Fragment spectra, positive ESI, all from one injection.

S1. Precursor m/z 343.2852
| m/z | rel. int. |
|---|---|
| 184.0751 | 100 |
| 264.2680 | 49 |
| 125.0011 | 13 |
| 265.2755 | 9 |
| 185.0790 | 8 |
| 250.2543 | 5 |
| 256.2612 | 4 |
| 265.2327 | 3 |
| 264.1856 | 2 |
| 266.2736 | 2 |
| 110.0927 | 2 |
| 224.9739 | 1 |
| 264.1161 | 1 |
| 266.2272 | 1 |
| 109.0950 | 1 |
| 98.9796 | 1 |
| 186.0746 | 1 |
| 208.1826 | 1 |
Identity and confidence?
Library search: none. Candidate ion formulas, none certain: C21H35N4+ (61% of fragment height). Observed at 7.0 min.

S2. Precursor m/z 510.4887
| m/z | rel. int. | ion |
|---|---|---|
| 236.2375 | 100 | C16H30N+ |
| 224.2395 | 15 | C15H30N+ |
| 237.2411 | 15 |  |
| 254.2480 | 12 | C16H32NO+ |
| 264.2719 | 7 |  |
| 255.2535 | 4 |  |
| 471.3646 | 4 |  |
| 469.3441 | 4 |  |
| 224.2023 | 4 |  |
| 158.9708 | 3 |  |
| 225.2457 | 3 |  |
| 472.3622 | 3 |  |
| 328.2870 | 3 |  |
| 234.2264 | 3 |  |
| 344.1815 | 3 |  |
| 471.3004 | 2 |  |
| 256.2461 | 2 |  |
| 184.8855 | 2 |  |
What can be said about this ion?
Likely the lipid Cer 32:1;O2 (C32H63NO3, [M+H]+). Observed at 8.9 min.

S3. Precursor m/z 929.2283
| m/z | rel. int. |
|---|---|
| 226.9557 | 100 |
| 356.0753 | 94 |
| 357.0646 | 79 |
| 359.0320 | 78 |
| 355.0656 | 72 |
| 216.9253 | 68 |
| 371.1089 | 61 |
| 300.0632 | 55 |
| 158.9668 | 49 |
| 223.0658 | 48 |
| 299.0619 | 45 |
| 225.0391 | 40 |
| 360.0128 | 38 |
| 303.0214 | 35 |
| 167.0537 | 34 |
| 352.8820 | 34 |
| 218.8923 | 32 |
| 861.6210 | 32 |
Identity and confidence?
Likely siloxane background ion. This scan alone may not settle the call. Observed at 9.7 min.

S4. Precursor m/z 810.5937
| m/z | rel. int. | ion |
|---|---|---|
| 184.0761 | 100 | C12H10NO+ |
| 146.9869 | 34 |  |
| 627.5413 | 17 |  |
| 810.5994 | 11 | precursor |
| 625.5162 | 8 |  |
| 808.5370 | 8 |  |
| 751.5340 | 8 | C43H76O8P+ (C3H9N lost) |
| 749.5100 | 7 |  |
| 164.9921 | 6 |  |
| 275.2600 | 6 | C16H35O3+ |
| 185.0625 | 6 |  |
| 605.5784 | 6 |  |
| 628.5351 | 6 | C40H70NO4+ |
| 808.6317 | 5 |  |
| 674.6479 | 5 | C44H84NO3+ |
| 431.2747 | 5 |  |
| 605.5236 | 5 |  |
| 806.3786 | 5 |  |
Best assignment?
Ion C46H85NO8P+, likely [M+H]+ of C46H84NO8P; structure open. Likely class: Glycerophospholipids. Observed at 9.4 min.

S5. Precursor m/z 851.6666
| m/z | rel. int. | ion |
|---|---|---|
| 184.0758 | 100 | C12H10NO+ |
| 668.5918 | 33 |  |
| 669.5988 | 21 |  |
| 792.5997 | 10 | C47H85O7P+• |
| 185.0783 | 6 |  |
| 793.6030 | 6 |  |
| 793.5705 | 6 |  |
| 146.9856 | 5 | C4H4O4P+ |
| 666.4634 | 4 |  |
| 669.5181 | 4 |  |
| 670.6266 | 4 |  |
| 793.4863 | 3 |  |
| 441.2565 | 3 |  |
| 794.6497 | 3 |  |
| 670.5010 | 3 |  |
| 794.5647 | 2 |  |
| 670.5784 | 2 |  |
| 664.5410 | 2 |  |
Identity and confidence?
Best ion formula, uncertain: C49H92N2O7P+. This scan alone may not settle the call. Observed at 7.5 min.

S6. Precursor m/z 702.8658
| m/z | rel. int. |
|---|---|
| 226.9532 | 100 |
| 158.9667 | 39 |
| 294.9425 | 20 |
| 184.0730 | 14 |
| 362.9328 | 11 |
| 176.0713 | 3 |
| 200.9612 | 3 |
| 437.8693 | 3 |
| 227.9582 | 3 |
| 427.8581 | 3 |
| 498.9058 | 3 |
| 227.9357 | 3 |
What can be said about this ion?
Likely salt cluster ion: C10O10F15Na6+. Observed at 12.1 min.

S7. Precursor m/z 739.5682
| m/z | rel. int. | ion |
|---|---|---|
| 184.0746 | 100 |  |
| 556.5002 | 20 |  |
| 680.5076 | 14 |  |
| 146.9825 | 12 | C2H5NaO4P+ |
| 557.4963 | 11 |  |
| 185.0753 | 8 |  |
| 739.5754 | 7 | precursor |
| 681.4986 | 6 | C36H71N2NaO6P+ (C4H10 lost) |
| 554.4431 | 3 |  |
| 395.2784 | 3 |  |
| 558.4862 | 3 |  |
| 556.4325 | 3 |  |
| 399.2456 | 3 |  |
| 413.2335 | 2 |  |
| 682.5369 | 2 |  |
| 682.4991 | 2 |  |
| 601.4265 | 2 |  |
| 735.5062 | 2 |  |
Best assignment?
Best ion formula, uncertain: C40H81N2NaO6P+. This scan alone may not settle the call. Observed at 8.0 min.

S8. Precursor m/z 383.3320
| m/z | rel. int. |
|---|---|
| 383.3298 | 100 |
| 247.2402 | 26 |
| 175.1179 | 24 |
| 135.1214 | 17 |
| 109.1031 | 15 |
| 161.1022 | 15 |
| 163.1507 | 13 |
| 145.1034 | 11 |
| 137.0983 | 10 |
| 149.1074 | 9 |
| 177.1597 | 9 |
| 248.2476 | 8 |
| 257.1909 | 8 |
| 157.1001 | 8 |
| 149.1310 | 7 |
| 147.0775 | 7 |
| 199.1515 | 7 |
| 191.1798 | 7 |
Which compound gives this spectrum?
Best ion formula, uncertain: C27H43O+. Observed at 9.0 min.

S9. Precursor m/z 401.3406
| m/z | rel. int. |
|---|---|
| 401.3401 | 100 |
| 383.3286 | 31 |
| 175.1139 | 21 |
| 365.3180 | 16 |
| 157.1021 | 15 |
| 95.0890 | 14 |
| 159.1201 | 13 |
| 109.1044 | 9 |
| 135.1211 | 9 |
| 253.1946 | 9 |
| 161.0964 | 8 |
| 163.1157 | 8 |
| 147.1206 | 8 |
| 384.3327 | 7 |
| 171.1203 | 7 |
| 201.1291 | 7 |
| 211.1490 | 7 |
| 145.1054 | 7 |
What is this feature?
The ion is C27H45O2+. Observed at 8.0 min.

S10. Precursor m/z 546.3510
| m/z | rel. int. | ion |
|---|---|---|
| 487.2772 | 100 | C23H45NaO7P+ (C3H9N lost) |
| 104.1102 | 36 |  |
| 146.9841 | 26 | C4H4O4P+ |
| 488.2804 | 25 |  |
| 341.3064 | 24 | C21H41O3+ |
| 184.0759 | 14 | C12H10NO+ |
| 546.3531 | 10 | precursor |
| 487.1943 | 7 |  |
| 489.2863 | 6 |  |
| 342.3056 | 5 |  |
| 488.2051 | 3 |  |
| 443.2512 | 2 |  |
| 125.0034 | 2 |  |
| 185.0787 | 2 |  |
| 506.3719 | 2 |  |
| 334.9601 | 2 |  |
| 364.2794 | 2 |  |
| 240.1013 | 2 |  |
What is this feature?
A weak lead: LPC 18:0, C26H54NO7P, [M+Na]+. Observed at 6.4 min.

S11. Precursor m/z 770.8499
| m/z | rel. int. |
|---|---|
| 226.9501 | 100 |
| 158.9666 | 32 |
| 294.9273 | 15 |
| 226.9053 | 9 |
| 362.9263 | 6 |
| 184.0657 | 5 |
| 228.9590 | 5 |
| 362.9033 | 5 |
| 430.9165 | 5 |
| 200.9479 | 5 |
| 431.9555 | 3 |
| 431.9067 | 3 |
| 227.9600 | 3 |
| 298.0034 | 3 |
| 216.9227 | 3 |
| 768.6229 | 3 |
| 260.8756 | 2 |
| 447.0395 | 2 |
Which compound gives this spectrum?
Likely salt cluster ion: C11H7O18F6Na10+. Observed at 12.1 min.

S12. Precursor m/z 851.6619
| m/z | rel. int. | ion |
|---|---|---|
| 184.0747 | 100 | C5H15NO4P+ |
| 668.5935 | 24 |  |
| 669.5952 | 14 |  |
| 851.6693 | 12 | precursor |
| 792.5632 | 10 |  |
| 792.5973 | 10 | C46H83NO7P+ (C3H9N lost) |
| 793.5935 | 6 | C45H82N2O7P+ (C4H10 lost) |
| 185.0716 | 5 | C11H9N2O+ |
| 793.4799 | 4 |  |
| 791.4288 | 3 |  |
| 725.5449 | 3 |  |
| 104.1027 | 3 |  |
| 146.9863 | 3 |  |
| 670.5614 | 3 |  |
| 793.5281 | 3 |  |
| 792.4940 | 3 |  |
| 589.4125 | 3 |  |
| 670.6311 | 3 |  |
Identity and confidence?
Best ion formula, uncertain: C49H92N2O7P+. Observed at 7.5 min.

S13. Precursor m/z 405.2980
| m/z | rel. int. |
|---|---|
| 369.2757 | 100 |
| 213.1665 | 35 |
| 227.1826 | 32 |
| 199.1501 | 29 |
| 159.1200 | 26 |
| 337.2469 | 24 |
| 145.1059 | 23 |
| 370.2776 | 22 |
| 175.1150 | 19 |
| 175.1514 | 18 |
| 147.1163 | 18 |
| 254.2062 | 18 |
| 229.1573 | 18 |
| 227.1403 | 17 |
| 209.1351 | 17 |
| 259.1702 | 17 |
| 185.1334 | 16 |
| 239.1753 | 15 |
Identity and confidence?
The ion is C25H41O4+. This scan alone may not settle the call. Some main peaks are unassigned, so the spectrum may be mixed. Observed at 5.7 min.

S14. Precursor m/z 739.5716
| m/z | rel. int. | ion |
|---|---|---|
| 184.0744 | 100 |  |
| 556.5034 | 35 |  |
| 680.5015 | 17 | C37H72NNaO6P+ (C3H9N lost) |
| 739.5792 | 14 | precursor |
| 681.5014 | 10 | C36H71N2NaO6P+ (C4H10 lost) |
| 185.0738 | 8 |  |
| 146.9867 | 7 |  |
| 554.4628 | 7 |  |
| 557.5150 | 7 |  |
| 737.5055 | 7 |  |
| 186.0684 | 6 |  |
| 534.5329 | 4 |  |
| 413.2487 | 4 |  |
| 682.5115 | 4 |  |
| 341.3016 | 4 |  |
| 558.4771 | 4 |  |
| 239.1050 | 3 |  |
| 201.1591 | 3 |  |
Which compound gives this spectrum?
Best ion formula, uncertain: C40H81N2NaO6P+. Observed at 8.2 min.

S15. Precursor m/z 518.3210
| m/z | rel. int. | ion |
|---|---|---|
| 184.0742 | 100 |  |
| 459.2497 | 66 | C21H41NaO7P+ (C3H9N lost) |
| 313.2745 | 24 | C19H37O3+ |
| 146.9835 | 21 | C4H4O4P+ |
| 337.2539 | 21 |  |
| 104.1112 | 20 |  |
| 118.0922 | 18 |  |
| 126.0238 | 16 |  |
| 460.2575 | 15 |  |
| 227.1455 | 15 |  |
| 462.2556 | 14 |  |
| 518.3156 | 11 |  |
| 213.1652 | 10 | C16H21+ |
| 338.2522 | 9 |  |
| 209.1386 | 9 |  |
| 208.0618 | 8 |  |
| 463.2599 | 7 |  |
| 319.2437 | 7 |  |
What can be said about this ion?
Best ion formula, uncertain: C24H50NNaO7P+. Observed at 5.9 min.

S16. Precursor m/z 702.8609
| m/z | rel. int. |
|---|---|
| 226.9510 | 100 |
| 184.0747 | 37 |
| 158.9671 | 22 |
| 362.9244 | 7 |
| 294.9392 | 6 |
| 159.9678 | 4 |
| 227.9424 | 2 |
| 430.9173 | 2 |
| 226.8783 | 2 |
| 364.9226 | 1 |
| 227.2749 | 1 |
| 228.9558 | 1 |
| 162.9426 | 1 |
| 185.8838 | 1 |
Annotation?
Likely salt cluster ion: C7H14O21P2Na9+. This scan alone may not settle the call. Observed at 12.2 min.

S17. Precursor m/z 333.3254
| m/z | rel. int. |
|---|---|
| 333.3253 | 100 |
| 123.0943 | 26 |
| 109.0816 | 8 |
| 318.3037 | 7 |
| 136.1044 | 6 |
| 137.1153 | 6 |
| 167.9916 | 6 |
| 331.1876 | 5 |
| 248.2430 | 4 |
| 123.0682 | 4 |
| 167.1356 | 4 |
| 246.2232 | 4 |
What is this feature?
Best ion formula, uncertain: C22H41N2+. Observed at 9.0 min.

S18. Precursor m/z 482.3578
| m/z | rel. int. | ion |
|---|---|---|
| 184.0743 | 100 | C5H15NO4P+ |
| 104.1105 | 72 |  |
| 482.3577 | 26 | precursor |
| 125.0025 | 18 |  |
| 185.0764 | 5 |  |
| 105.1123 | 4 |  |
| 339.2855 | 2 |  |
| 464.3484 | 2 |  |
| 181.0244 | 1 |  |
| 186.0820 | 1 |  |
| 143.0136 | 1 |  |
| 98.9841 | 1 |  |
| 340.3033 | 1 |  |
Identity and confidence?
Likely the lipid LPC O-16:0 (C24H52NO6P, [M+H]+). Observed at 6.0 min.

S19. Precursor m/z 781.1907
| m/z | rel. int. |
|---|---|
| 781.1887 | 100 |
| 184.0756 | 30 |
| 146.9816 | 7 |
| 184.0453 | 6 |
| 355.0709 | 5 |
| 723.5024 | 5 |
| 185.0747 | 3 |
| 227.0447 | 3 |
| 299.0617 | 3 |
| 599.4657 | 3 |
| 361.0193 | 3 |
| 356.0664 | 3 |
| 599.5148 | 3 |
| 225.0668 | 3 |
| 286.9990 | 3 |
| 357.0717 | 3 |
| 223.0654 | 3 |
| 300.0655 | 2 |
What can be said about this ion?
Likely siloxane background ion. This scan alone may not settle the call. Observed at 8.9 min.

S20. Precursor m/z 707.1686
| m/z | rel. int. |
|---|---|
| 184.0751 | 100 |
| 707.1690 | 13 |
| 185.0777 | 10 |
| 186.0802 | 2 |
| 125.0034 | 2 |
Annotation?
Likely siloxane background ion. This scan alone may not settle the call. Observed at 8.5 min.

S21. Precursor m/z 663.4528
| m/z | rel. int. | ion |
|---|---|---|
| 495.2693 | 100 | C30H40O4P+ |
| 551.3327 | 53 | C34H48O4P+ |
| 439.2014 | 40 | C26H32O4P+ |
| 496.2669 | 32 |  |
| 226.9554 | 24 |  |
| 552.3306 | 21 |  |
| 440.2101 | 19 | C26H33O4P+• |
| 607.3832 | 16 |  |
| 497.2782 | 13 |  |
| 383.1430 | 12 | C22H24O4P+ |
| 608.3701 | 12 |  |
| 167.0633 | 12 |  |
| 324.8870 | 8 |  |
| 327.0677 | 7 |  |
| 158.9697 | 7 |  |
| 607.3337 | 6 |  |
| 621.4890 | 5 |  |
| 660.5323 | 5 |  |
Best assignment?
Likely Tris(2,4-di-tert-butylphenyl)phosphate, CC(C)(C)c1ccc(OP(=O)(Oc2ccc(C(C)(C)C)cc2C(C)(C)C)Oc2ccc(C(C)(C)C)cc2C(C)(C)C)c(C(C)(C)C)c1 (C42H63O4P, [M+H]+). Observed at 9.8 min.
Candidates for C42H63O4P [M+H]+, with the chance of each: Tris(2,4-di-tert-butylphenyl)phosphate, CC(C)(C)c1ccc(OP(=O)(Oc2ccc(C(C)(C)C)cc2C(C)(C)C)Oc2ccc(C(C)(C)C)cc2C(C)(C)C)c(C(C)(C)C)c1: 81%; other: 19%

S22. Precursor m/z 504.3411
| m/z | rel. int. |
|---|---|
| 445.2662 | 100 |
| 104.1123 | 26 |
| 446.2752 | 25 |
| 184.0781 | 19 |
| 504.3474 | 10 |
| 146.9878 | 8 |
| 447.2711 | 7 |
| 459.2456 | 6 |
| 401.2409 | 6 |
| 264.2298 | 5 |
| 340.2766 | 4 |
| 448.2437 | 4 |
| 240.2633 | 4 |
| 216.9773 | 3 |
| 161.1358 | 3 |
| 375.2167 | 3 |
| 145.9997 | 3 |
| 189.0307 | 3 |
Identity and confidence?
The ion is C24H52NNaO6P+. This scan alone may not settle the call. Observed at 6.0 min.

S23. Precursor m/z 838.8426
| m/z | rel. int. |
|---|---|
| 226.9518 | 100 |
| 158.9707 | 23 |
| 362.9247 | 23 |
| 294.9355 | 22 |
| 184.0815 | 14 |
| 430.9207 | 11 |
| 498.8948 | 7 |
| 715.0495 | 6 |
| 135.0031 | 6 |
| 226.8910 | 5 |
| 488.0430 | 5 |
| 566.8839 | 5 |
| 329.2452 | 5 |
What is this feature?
Likely salt cluster ion: C12H8O20F6Na11+. Observed at 12.1 min.

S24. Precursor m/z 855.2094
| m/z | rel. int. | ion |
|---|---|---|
| 855.2086 | 100 | precursor |
| 355.0700 | 8 |  |
| 360.0323 | 6 |  |
| 358.0730 | 5 |  |
| 356.0504 | 5 |  |
| 223.0729 | 5 | C13H12NaO2+ |
| 285.0044 | 4 |  |
| 184.0674 | 4 |  |
| 225.0325 | 4 |  |
| 373.0864 | 4 |  |
| 851.6398 | 4 |  |
| 301.0627 | 3 |  |
| 359.0346 | 3 |  |
| 142.9424 | 3 |  |
| 361.0308 | 3 |  |
| 299.0676 | 3 | C18H12NaO3+ |
| 226.9351 | 3 |  |
| 429.1024 | 3 |  |
What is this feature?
Best ion formula, uncertain: C42H40NaO18+. Observed at 9.3 min.

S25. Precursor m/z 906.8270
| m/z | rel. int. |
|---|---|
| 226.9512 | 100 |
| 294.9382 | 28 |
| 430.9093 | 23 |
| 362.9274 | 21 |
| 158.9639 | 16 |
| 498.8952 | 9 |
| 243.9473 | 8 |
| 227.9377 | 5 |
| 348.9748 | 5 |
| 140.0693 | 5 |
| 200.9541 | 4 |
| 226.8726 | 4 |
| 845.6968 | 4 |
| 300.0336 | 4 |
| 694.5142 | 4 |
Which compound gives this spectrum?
Likely salt cluster ion: C13H13O26Na14+. This scan alone may not settle the call. Observed at 12.1 min.

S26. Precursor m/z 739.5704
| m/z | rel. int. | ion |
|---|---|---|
| 184.0754 | 100 | C12H10NO+ |
| 556.5035 | 32 |  |
| 680.5037 | 19 | C39H71NO6P+ (C3H9N lost) |
| 185.0773 | 14 |  |
| 146.9836 | 14 | C4H4O4P+ |
| 554.4509 | 10 |  |
| 681.5074 | 8 |  |
| 739.5667 | 7 |  |
| 403.2975 | 6 |  |
| 558.4562 | 6 |  |
| 401.3064 | 5 |  |
| 98.9888 | 5 |  |
| 173.1271 | 4 |  |
| 558.5240 | 4 | C37H68NO2+ |
| 736.5040 | 4 |  |
| 682.5012 | 4 |  |
| 414.2690 | 3 |  |
| 137.1358 | 3 |  |
What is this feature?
A weak lead: SM 37:3;O3, C42H81N2O7P, [M+H-H2O]+. Observed at 8.2 min.

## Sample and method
Source given for the study: animalia
Mass spectrometer: maXis
Preparation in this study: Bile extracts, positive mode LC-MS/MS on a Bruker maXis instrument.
Method: positive mode LC-MS/MS, maXis
Material: bile
Dataset: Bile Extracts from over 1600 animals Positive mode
